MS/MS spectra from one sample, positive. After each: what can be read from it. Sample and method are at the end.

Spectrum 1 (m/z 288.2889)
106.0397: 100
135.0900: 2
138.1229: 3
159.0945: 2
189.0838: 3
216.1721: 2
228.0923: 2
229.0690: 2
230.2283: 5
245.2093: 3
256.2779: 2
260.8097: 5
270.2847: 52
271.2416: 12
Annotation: Tentative composition C17H38NO2+. Retention time: 458 s.

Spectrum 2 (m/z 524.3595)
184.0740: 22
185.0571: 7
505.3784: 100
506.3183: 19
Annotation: Tentative composition C26H53NO7P+. What was isolated is the M+2 isotope of that ion. Retention time: 459 s.

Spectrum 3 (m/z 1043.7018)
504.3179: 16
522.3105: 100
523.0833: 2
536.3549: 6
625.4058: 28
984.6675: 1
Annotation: The ion is C52H105N2O14P2+. A better scan would help confirm this. Much of the strong signal is not assigned to this ion. Retention time: 461 s.

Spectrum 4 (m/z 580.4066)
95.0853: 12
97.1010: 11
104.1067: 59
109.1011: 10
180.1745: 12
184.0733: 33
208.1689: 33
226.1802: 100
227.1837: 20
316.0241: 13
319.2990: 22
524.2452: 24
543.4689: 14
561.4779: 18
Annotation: Tentative composition C28H59N3O7P+. A better scan would help confirm this. Retention time: 461 s.
Peak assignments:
95.0853 = C7H11+
97.1010 = C7H13+
104.1067 = C5H14NO+
109.1011 = C8H13+
180.1745 = C12H22N+
184.0733 = C5H15NO4P+
208.1689 = C13H22NO+
226.1802 = C13H24NO2+
319.2990 = C22H39O+

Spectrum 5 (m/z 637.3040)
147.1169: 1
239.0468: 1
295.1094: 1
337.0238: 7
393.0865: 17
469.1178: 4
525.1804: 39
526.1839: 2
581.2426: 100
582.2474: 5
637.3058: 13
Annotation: Ranked ion formulas (unconfirmed): C27H50NaO15+ (100% of fragment height). Neutral losses: C4H8 to 581.2426. Retention time: 467 s.

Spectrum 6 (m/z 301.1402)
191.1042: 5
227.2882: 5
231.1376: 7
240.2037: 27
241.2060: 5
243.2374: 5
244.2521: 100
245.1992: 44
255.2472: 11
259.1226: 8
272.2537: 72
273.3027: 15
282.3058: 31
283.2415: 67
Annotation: The ion is C16H22NaO4+. This ion alone may not settle the call. Retention time: 476 s.

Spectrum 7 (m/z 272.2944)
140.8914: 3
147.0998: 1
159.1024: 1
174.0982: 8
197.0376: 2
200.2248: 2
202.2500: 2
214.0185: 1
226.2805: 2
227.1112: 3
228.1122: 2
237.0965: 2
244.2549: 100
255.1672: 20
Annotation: Tentative composition C17H38NO+. A better scan would help confirm this. Much of the strong signal is not assigned to this ion. Retention time: 478 s.

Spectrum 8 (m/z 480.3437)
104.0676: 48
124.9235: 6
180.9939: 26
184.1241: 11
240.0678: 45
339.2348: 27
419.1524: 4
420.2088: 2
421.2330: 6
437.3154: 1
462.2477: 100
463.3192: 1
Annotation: Tentative composition C24H51NO6P+. A better scan would help confirm this. Retention time: 481 s.

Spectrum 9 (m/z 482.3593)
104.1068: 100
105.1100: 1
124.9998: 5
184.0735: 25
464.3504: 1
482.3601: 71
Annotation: Probably LPC O-16:0, C24H52NO6P, as [M+H]+. Retention time: 487 s.
Peak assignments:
104.1068 = C5H14NO+
124.9998 = C2H6O4P+
184.0735 = C5H15NO4P+
482.3601 = precursor

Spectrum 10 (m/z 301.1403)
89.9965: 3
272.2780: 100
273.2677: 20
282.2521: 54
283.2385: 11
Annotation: Tentative composition C16H22NaO4+. Much of the strong signal is not assigned to this ion. Retention time: 501 s.

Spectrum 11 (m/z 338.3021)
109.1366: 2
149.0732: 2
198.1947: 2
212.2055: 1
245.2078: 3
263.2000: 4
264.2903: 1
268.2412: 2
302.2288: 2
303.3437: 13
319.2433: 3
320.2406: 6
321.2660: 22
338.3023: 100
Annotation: Tentative composition C19H41NNaO2+. This ion alone may not settle the call. Retention time: 507 s.

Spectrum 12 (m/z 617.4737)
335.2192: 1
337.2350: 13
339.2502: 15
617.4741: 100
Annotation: Tentative composition C36H66NaO6+. Retention time: 514 s.
Peak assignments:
335.2192 = C18H32NaO4+
337.2350 = C18H34NaO4+
339.2502 = C18H36NaO4+
617.4741 = precursor

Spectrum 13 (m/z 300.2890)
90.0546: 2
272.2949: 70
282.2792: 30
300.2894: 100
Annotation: Likely formula C18H37NO2 ([M+H]+, ion C18H38NO2+). Retention time: 517 s.
Peak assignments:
272.2949 = C17H38NO+ (loss of CO)
282.2792 = C18H36NO+ (loss of H2O)
300.2894 = precursor

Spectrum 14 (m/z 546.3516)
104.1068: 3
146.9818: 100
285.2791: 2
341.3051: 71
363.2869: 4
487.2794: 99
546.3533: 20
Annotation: Probably LPC 18:0, C26H54NO7P, as [M+Na]+. Retention time: 517 s.
Peak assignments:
146.9818 = C2H5NaO4P+
341.3051 = C21H41O3+
487.2794 = C23H45NaO7P+ (loss of C3H9N)
546.3533 = precursor

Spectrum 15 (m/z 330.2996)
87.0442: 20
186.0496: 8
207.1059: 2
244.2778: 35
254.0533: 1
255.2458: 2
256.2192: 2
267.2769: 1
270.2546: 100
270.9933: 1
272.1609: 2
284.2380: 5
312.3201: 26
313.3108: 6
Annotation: Tentative composition C19H40NO3+. Retention time: 523 s.
Peak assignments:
87.0442 = C4H7O2+

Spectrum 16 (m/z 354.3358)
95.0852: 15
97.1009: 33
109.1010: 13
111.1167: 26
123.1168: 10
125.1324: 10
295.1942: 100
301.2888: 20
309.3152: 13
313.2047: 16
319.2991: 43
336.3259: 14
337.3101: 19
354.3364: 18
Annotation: The ion is C22H44NO2+. Retention time: 533 s.
Peak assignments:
95.0852 = C7H11+
97.1009 = C7H13+
109.1010 = C8H13+
111.1167 = C8H15+
123.1168 = C9H15+
125.1324 = C9H17+
301.2888 = C22H37+ (loss of 2 H2O + NH3)
309.3152 = C21H41O+ (loss of CH3NO)
319.2991 = C22H39O+ (loss of H2O + NH3)
336.3259 = C22H42NO+ (loss of H2O)
337.3101 = C22H41O2+ (loss of NH3)
354.3364 = precursor

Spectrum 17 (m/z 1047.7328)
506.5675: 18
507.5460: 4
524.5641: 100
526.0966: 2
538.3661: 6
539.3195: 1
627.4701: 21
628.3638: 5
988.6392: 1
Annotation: The ion is C52H109N2O14P2+. A better scan would help confirm this. Much of the strong signal is not assigned to this ion. Retention time: 537 s.

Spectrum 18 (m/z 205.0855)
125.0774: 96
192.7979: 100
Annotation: Tentative composition C12H13O3+. A better scan would help confirm this. Retention time: 541 s.

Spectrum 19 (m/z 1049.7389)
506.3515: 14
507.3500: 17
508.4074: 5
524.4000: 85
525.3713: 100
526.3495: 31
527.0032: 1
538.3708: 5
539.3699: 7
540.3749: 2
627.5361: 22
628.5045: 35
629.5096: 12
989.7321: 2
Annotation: The ion is C52H109N2O14P2+. What was isolated is the M+2 isotope of that ion. Retention time: 543 s.

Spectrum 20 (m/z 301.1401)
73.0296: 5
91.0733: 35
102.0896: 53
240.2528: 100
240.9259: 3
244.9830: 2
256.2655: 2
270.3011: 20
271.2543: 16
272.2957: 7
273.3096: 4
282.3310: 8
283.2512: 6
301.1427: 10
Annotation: Tentative composition C16H22NaO4+. A better scan would help confirm this. Much of the strong signal is not assigned to this ion. Retention time: 550 s.

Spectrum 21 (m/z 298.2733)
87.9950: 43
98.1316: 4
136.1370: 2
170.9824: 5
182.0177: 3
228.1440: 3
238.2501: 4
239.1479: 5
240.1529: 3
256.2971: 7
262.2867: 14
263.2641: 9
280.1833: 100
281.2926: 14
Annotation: Tentative composition C18H36NO2+. Much of the strong signal is not assigned to this ion. Retention time: 558 s.

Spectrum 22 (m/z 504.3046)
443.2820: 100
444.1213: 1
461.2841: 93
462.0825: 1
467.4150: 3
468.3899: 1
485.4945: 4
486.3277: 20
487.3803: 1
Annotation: Tentative composition C23H48NNaO7P+. A better scan would help confirm this. Retention time: 559 s.

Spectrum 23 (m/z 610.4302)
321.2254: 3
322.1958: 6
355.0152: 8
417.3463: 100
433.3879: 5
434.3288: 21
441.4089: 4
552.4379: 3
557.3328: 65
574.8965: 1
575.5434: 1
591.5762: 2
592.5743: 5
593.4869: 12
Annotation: Tentative composition C34H60NO8+. Likely class: Prenol lipids. A better scan would help confirm this. Retention time: 567 s.
Peak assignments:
433.3879 = C25H53O5+ (loss of C9H7NO3)
441.4089 = C31H53O+ (loss of C3H7NO7)

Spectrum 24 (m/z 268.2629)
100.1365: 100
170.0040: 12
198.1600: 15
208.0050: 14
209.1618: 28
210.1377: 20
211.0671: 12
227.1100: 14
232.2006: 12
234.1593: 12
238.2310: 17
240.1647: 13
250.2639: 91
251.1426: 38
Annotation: Tentative composition C17H34NO+. Much of the strong signal is not assigned to this ion. Retention time: 571 s.

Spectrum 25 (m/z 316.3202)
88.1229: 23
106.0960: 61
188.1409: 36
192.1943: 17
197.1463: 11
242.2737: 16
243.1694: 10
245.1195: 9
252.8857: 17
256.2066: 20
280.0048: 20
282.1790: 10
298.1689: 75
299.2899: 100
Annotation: Tentative composition C19H42NO2+. Retention time: 575 s.

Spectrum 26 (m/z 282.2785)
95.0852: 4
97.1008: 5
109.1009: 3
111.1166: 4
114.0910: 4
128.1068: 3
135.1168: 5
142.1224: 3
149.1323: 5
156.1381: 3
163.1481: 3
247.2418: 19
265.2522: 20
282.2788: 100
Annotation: Tentatively the lipid FA 18:1 amide (C18H35NO, [M+H]+). Retention time: 576 s.
Peak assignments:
95.0852 = C7H11+ (loss of C11H25NO)
97.1008 = C7H13+ (loss of C11H23NO)
109.1009 = C8H13+ (loss of C10H23NO)
111.1166 = C8H15+ (loss of C10H21NO)
114.0910 = C6H12NO+ (loss of C12H24)
128.1068 = C7H14NO+ (loss of C11H22)
135.1168 = C10H15+ (loss of C8H21NO)
142.1224 = C8H16NO+ (loss of C10H20)
149.1323 = C11H17+ (loss of C7H19NO)
156.1381 = C9H18NO+ (loss of C9H18)
247.2418 = C18H31+ (loss of H2O + NH3)
265.2522 = C18H33O+ (loss of NH3)
282.2788 = precursor

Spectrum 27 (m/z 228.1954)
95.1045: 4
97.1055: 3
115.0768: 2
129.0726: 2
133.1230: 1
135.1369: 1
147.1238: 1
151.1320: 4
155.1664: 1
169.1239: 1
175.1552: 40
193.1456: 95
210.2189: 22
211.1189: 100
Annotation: Tentative composition C13H26NO2+. A better scan would help confirm this. Retention time: 581 s.

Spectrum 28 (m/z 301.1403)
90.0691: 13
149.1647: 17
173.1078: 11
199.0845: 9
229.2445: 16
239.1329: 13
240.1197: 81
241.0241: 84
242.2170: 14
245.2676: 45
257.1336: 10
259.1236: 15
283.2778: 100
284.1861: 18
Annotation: The ion is C16H22NaO4+. This ion alone may not settle the call. Retention time: 582 s.

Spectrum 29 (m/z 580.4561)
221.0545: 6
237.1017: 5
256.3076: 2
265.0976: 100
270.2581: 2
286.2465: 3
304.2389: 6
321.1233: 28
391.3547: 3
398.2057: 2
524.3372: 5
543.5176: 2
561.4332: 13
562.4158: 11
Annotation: Tentative composition C34H62NO6+. A better scan would help confirm this. Much of the strong signal is not assigned to this ion. Retention time: 590 s.

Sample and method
Source: Homo sapiens
Preparation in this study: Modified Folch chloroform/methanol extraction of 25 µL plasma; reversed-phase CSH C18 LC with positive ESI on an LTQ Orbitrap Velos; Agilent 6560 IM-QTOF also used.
Run details: extract: modified Folch chloroform/methanol; method: LC-MS positive mode, Orbitrap Velos, CSH column; material: plasma
Study: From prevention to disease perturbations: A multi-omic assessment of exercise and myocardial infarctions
